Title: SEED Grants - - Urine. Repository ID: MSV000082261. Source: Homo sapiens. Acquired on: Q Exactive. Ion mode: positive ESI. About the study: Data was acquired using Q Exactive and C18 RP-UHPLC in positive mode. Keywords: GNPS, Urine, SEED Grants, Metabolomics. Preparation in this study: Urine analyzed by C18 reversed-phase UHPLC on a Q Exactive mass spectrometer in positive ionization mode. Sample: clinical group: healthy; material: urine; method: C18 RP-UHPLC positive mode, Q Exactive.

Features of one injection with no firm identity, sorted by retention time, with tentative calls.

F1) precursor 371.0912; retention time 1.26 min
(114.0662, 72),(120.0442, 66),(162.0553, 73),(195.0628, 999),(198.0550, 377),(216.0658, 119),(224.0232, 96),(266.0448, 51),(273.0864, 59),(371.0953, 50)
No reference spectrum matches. Tentative formulas, best first: C16H15N6O3S+, score 0.17. Small ions: 114.0662 C4H8N3O+.

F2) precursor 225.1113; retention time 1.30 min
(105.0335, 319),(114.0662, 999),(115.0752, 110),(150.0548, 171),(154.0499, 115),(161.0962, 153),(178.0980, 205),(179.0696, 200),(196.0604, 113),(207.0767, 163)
Tentative composition C12H17O4+. This spectrum alone may not be enough to confirm it.

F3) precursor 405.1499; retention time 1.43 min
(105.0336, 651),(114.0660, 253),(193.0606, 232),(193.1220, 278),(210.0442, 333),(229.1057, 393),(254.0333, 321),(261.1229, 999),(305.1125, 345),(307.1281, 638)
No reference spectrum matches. Formula: undetermined. Small ions: 114.0660 C4H8N3O+.

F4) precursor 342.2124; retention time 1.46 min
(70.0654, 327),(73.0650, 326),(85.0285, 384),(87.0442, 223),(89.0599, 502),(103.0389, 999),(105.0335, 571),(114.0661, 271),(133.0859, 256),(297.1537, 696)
Tentative composition C14H32NO8+. A better scan would help confirm this. (p = 0.89)

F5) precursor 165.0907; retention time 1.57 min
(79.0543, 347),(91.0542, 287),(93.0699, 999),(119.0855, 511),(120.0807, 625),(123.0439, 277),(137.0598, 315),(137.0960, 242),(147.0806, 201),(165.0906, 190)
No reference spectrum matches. Formula: undetermined. Precursor loses CO to 137.0960, C2H4 to 137.0598, C3H6 to 123.0439, CH2O2 to 119.0855. Small ions: 120.0807 C8H10N+, 119.0855 C9H11+, 93.0699 C7H9+. Possible markers: 120.0807 (phenylalanine immonium).

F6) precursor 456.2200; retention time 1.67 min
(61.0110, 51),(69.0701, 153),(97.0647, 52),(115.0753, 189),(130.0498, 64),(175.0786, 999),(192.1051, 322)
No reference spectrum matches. Formula: undetermined. Small ions: 130.0498 C5H8NO3+, 115.0753 C6H11O2+, 69.0701 C5H9+.

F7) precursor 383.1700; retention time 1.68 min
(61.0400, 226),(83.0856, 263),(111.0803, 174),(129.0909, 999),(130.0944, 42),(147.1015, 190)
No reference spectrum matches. Tentative formulas, best first: C20H23N4O4+, score 0.08. Small ions: 147.1015 C7H15O3+, 129.0909 C7H13O2+, 83.0856 C6H11+.

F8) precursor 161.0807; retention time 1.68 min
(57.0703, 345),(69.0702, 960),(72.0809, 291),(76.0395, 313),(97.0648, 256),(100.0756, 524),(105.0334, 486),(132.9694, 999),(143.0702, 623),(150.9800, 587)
Main product ions: 143.0702 C7H11O3+, 69.0702 C5H9+, 57.0703 C4H9+. C7H13O4+; most likely C7H12O4 as [M+H]+. No structure assigned. Some main peaks are unassigned, so the spectrum may be mixed.

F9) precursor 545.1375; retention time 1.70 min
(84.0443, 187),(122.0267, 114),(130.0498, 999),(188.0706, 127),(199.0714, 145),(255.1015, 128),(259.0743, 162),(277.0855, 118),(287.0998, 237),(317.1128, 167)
C21H29N4O9S2+; most likely C21H28N4O9S2 as [M+H]+. No structure assigned. Likely class: Carboxylic acids and derivatives. A better scan would help confirm this. (p = 0.89).
Candidates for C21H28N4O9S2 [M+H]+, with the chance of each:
NC(CSSCC(NC(=O)CCC(NC(=O)Cc1ccccc1)C(=O)O)C(=O)NCC(=O)O)C(=O)O (in silico): 16%
other: 84%

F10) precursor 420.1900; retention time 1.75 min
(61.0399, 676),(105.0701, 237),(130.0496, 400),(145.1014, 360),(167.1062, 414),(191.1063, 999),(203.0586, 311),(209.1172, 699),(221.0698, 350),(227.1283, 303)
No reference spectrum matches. Formula: undetermined. Small ions: 145.1014 C11H13+, 130.0496 C5H8NO3+, 105.0701 C8H9+.

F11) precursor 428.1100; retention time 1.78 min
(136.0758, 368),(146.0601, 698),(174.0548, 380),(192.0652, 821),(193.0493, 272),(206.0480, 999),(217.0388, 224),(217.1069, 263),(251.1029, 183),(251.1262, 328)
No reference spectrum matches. Formula: undetermined. Small ions: 136.0758 C8H10NO+. Possible markers: 136.0758 (tyrosine immonium).

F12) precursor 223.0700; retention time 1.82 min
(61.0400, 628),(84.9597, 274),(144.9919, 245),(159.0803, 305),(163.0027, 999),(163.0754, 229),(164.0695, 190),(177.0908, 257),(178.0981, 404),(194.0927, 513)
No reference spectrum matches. Formula: undetermined.

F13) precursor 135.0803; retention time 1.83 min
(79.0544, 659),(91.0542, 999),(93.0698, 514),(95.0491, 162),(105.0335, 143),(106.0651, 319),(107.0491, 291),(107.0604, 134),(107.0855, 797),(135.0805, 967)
The ion is C9H11O+. A better scan would help confirm this. (p = 0.98)

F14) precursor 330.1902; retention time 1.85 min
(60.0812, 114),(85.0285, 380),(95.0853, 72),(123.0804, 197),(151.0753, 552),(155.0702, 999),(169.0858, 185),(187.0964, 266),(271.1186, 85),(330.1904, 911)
Peaks explained: 155.0702 C8H11O3+, 151.0753 C9H11O2+, 85.0285 C4H5O2+. A weak lead: CAR 9:2;O2, C16H27NO6, [M+H]+. (p = 0.50)

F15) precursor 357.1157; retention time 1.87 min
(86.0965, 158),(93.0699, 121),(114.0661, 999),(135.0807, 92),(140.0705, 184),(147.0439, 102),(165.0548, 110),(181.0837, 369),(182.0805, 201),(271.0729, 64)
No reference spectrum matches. Tentative formulas, best first: C12H17N6O7+, score 0.13. Precursor loses C6H8O6 to 181.0837. Small ions: 140.0705 C7H10NO2+, 114.0661 C4H8N3O+, 86.0965 C5H12N+. Possible markers: 86.0965 (leucine or isoleucine immonium).

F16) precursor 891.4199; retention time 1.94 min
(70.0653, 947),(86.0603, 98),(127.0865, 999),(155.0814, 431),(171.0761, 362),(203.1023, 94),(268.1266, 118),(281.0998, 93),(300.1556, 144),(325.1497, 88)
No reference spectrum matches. Formula: undetermined. Small ions: 155.0814 C7H11N2O2+, 127.0865 C6H11N2O+, 70.0653 C4H8N+. Possible markers: 70.0653 (proline immonium).

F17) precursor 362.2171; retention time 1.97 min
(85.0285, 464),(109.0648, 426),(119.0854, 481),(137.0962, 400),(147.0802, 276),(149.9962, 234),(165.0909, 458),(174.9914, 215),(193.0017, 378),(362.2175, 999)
Tentative composition C17H32NO7+. Another ion of the same compound would help confirm this. (p = 0.74)

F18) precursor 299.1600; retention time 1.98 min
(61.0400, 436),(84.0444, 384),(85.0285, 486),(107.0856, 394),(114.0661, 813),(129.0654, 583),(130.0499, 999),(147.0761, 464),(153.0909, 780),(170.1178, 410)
Peaks explained: 170.1178 C9H16NO2+, 153.0909 C9H13O2+, 147.0761 C5H11N2O3+, 130.0499 C5H8NO3+, 129.0654 C5H9N2O2+, 85.0285 C4H5O2+. C14H23N2O5+; most likely C14H22N2O5 as [M+H]+. No structure assigned. (p = 0.80)

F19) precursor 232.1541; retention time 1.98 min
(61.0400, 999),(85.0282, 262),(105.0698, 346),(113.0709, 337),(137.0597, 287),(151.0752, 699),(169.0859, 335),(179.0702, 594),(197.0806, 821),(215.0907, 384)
Tentative composition C11H22NO4+. This spectrum alone may not be enough to confirm it. (p = 0.75)

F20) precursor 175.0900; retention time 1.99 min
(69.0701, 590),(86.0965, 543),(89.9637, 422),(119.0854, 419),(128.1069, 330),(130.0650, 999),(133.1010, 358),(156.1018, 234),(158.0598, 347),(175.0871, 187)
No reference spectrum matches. Formula: undetermined. Small ions: 128.1069 C7H14NO+, 86.0965 C5H12N+, 69.0701 C5H9+. Possible markers: 86.0965 (leucine or isoleucine immonium).

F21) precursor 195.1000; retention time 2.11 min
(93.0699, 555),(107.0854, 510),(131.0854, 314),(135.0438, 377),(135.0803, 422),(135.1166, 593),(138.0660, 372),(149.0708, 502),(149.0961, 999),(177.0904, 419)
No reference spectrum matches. Formula: undetermined. Precursor loses H2O to 177.0904. Small ions: 149.0961 C10H13O+, 135.1166 C10H15+, 93.0699 C7H9+.

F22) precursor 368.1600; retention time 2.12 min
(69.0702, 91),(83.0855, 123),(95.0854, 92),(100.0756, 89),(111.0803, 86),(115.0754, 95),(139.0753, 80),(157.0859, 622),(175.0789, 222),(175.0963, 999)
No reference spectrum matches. Tentative formulas, best first: C20H22N3O4+, score 0.68. The first would be C20H21N3O4 as [M+H]+. Assuming C20H22N3O4+: fragment formulas: 175.0963 C8H15O4+, 157.0859 C8H13O3+.

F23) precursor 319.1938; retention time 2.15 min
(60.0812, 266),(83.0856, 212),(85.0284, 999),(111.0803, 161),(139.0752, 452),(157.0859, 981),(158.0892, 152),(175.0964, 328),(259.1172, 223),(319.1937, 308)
A weak lead: CAR 8:1;O2, C15H27NO6, [M+H]+. What was isolated is the M+1 isotope of that ion. (p = 0.63)

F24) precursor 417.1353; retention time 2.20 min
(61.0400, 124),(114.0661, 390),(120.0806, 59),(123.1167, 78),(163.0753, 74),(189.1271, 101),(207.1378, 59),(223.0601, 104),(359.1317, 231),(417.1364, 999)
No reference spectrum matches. Tentative formulas, best first: C14H21N6O9+, score 0.09. Small ions: 123.1167 C9H15+, 120.0806 C8H10N+, 114.0661 C4H8N3O+. Possible markers: 120.0806 (phenylalanine immonium).

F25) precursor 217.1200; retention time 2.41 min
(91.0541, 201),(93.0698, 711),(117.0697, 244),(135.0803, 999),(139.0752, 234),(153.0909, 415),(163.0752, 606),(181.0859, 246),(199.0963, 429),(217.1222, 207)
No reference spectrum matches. Formula: undetermined. Small ions: 135.0803 C9H11O+, 93.0698 C7H9+, 91.0541 C7H7+. Possible markers: 91.0541 (benzyl or tropylium).

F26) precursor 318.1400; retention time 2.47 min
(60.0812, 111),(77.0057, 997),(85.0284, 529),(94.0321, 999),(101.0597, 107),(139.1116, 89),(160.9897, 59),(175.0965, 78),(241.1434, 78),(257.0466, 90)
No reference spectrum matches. Formula: undetermined. Small ions: 101.0597 C5H9O2+, 85.0284 C4H5O2+, 60.0812 C3H10N+. Possible markers: 85.0284 (the acylcarnitine marker).

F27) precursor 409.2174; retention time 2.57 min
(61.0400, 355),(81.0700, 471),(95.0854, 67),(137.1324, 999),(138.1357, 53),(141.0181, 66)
Tentative composition C17H33N2O9+. Another ion of the same compound would help confirm this. (p = 0.52)

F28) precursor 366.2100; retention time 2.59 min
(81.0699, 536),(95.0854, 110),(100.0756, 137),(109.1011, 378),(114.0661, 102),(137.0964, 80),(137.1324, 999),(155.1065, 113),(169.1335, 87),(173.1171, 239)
Main product ions: 137.1324 C10H17+, 81.0699 C6H9+. C16H32NO8+; most likely C16H28O8 as [M+NH4]+. No structure assigned. (p = 0.85)

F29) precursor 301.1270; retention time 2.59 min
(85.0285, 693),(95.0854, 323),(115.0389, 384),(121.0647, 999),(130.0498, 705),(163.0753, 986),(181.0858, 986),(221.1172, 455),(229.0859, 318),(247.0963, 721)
Likely calcium adduct ion: CaC8H25N2O7+. (p = 0.52)

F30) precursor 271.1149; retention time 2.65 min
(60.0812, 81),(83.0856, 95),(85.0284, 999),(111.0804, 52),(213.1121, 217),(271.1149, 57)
Tentative composition C11H20NaO6+. Another ion of the same compound would help confirm this. (p = 0.88)

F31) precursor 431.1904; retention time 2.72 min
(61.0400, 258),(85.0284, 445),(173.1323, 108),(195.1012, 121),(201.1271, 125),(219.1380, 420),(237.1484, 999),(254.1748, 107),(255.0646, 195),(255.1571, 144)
Fragment formulas: 237.1484 C14H21O3+, 85.0284 C4H5O2+. C20H31O10+; most likely C20H30O10 as [M+H]+. No structure assigned. (p = 0.85)

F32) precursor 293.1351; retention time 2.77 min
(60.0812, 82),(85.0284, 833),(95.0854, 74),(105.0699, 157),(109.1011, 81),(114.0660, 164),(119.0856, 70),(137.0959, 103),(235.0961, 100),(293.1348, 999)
Tentative composition C14H22NaO5+. This spectrum alone may not be enough to confirm it. (p = 0.58)

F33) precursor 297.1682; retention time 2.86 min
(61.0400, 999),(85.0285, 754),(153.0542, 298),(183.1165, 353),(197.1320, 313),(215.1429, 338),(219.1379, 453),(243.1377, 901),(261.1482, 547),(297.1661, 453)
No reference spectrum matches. Formula: undetermined. Precursor loses 2 H2O to 261.1482, 3 H2O to 243.1377. Small ions: 85.0285 C4H5O2+.

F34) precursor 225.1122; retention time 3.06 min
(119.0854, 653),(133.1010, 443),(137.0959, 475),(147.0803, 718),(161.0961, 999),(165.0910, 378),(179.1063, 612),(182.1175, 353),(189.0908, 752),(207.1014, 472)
The ion is C12H17O4+. A better scan would help confirm this. (p = 0.97)
